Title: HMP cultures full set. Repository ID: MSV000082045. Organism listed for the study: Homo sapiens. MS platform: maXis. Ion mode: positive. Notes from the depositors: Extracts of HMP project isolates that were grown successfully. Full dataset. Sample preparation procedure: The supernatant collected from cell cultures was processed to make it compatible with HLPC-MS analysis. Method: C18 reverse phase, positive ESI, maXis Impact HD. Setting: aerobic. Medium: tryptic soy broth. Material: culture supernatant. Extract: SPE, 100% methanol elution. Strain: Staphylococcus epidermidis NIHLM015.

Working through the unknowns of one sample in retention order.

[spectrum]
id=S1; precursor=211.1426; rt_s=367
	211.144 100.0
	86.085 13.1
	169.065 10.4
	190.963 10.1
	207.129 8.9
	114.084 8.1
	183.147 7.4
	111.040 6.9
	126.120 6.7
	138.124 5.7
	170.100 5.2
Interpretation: Ion formula probably C11H19N2O2+. A better scan would help confirm this.

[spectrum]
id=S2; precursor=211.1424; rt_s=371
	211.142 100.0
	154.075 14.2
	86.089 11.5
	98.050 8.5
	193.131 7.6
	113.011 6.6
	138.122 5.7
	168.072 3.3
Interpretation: Ion formula probably C11H19N2O2+. A better scan would help confirm this.

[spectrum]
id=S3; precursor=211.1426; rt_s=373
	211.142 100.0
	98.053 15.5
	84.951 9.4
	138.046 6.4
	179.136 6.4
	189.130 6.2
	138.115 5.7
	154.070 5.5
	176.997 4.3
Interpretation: Ion formula probably C11H19N2O2+. A better scan would help confirm this.

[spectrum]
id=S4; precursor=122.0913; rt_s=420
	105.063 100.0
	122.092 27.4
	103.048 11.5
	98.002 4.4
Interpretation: Ion formula probably C3H12N3O2+. A better scan would help confirm this.

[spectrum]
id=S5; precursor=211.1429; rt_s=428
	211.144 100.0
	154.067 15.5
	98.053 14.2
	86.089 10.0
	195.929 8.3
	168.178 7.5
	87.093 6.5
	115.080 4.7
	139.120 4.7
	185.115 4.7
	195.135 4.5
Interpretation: Ion formula probably C11H19N2O2+. A better scan would help confirm this.

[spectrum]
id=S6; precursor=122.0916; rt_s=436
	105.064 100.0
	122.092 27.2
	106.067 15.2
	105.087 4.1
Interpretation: Ion formula probably C3H12N3O2+. A better scan would help confirm this.

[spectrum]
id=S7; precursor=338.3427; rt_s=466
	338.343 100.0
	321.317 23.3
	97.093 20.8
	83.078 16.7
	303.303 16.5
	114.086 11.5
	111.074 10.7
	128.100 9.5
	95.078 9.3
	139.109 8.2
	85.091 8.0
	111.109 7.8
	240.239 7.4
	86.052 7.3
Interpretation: Ion formula probably C22H44NO+.

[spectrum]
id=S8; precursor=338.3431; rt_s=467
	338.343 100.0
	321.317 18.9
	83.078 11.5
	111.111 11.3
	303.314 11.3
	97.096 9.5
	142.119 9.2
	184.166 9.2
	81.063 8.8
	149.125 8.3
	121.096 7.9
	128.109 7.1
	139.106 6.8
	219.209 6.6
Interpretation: Ion formula probably C22H44NO+.

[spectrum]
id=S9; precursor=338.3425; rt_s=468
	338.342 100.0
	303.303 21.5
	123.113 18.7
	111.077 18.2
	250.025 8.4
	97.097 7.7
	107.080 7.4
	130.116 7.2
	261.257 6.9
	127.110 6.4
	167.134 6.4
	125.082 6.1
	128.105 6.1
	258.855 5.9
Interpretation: C22H44NO+; most likely C22H43NO as [M+H]+. No structure assigned.

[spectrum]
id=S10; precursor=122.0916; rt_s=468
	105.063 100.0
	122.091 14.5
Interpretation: Ion formula probably C3H12N3O2+. A better scan would help confirm this.

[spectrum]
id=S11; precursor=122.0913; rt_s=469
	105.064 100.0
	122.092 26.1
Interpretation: Ion formula probably C3H12N3O2+. A better scan would help confirm this.

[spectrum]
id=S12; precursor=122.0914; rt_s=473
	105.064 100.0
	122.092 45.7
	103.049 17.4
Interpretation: Ion formula probably C3H12N3O2+. A better scan would help confirm this.

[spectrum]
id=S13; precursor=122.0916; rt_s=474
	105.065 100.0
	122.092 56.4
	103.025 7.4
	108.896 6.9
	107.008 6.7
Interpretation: Ion formula probably C3H12N3O2+.
Assigned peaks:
  105.065: C3H9N2O2+ (loss of NH3)
  122.092: C3H12N3O2+ precursor

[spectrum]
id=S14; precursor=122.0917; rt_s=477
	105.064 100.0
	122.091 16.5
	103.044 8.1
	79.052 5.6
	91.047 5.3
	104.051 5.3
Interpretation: Ion formula probably C3H12N3O2+. A better scan would help confirm this.

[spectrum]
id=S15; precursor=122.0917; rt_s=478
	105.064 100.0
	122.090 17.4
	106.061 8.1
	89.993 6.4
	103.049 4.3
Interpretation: Ion formula probably C3H12N3O2+. A better scan would help confirm this.

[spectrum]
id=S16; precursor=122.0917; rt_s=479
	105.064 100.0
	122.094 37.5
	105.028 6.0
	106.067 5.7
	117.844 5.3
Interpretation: Ion formula probably C3H12N3O2+. A better scan would help confirm this.

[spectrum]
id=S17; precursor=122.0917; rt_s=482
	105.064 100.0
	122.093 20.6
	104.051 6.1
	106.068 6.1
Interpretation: Ion formula probably C3H12N3O2+. A better scan would help confirm this.

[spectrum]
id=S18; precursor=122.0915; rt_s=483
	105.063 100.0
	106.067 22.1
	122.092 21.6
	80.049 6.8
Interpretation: Ion formula probably C3H12N3O2+. A better scan would help confirm this.

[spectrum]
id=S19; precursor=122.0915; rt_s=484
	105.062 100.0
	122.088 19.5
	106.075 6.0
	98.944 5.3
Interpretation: Ion formula probably C3H12N3O2+. A better scan would help confirm this.

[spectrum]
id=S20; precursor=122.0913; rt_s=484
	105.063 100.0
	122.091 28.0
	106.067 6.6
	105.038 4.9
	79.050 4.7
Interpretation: Ion formula probably C3H12N3O2+. A better scan would help confirm this.

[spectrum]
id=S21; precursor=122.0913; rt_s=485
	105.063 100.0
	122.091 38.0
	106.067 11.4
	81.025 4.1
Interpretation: Ion formula probably C3H12N3O2+. A better scan would help confirm this.

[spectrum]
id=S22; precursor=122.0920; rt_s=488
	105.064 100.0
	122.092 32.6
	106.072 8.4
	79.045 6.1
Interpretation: Ion formula probably C3H12N3O2+. A better scan would help confirm this.

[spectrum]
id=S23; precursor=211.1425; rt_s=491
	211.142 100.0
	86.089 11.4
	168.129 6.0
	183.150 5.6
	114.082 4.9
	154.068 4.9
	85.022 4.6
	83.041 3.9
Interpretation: Ion formula probably C11H19N2O2+. A better scan would help confirm this.

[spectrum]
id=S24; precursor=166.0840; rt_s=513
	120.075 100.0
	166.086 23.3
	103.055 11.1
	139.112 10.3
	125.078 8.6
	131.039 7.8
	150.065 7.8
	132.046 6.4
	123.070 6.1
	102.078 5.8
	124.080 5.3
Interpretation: Formula: undetermined. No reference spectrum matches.

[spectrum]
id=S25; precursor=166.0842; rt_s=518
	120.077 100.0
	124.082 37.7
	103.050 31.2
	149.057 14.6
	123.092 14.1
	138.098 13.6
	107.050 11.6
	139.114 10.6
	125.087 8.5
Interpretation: Precursor loses NH3 to 149.057. Formula: undetermined. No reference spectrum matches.

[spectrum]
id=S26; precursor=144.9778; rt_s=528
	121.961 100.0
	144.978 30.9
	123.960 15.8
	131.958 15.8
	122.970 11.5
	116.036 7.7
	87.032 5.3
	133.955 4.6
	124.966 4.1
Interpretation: Reads as inorganic or metal-containing ion.

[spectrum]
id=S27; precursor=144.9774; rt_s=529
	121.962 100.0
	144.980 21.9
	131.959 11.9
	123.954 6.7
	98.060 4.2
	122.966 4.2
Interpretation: Reads as inorganic or metal-containing ion. A better scan would help confirm this.

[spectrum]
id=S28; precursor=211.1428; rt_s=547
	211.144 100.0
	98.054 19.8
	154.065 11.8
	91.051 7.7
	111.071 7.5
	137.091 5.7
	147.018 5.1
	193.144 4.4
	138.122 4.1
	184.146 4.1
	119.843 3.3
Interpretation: Ion formula probably C11H19N2O2+. A better scan would help confirm this.

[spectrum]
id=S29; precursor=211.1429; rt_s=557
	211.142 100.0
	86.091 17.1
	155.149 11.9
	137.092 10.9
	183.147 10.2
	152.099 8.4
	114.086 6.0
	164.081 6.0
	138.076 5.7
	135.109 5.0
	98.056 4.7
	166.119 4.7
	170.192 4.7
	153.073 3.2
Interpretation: Ion formula probably C11H19N2O2+. A better scan would help confirm this.
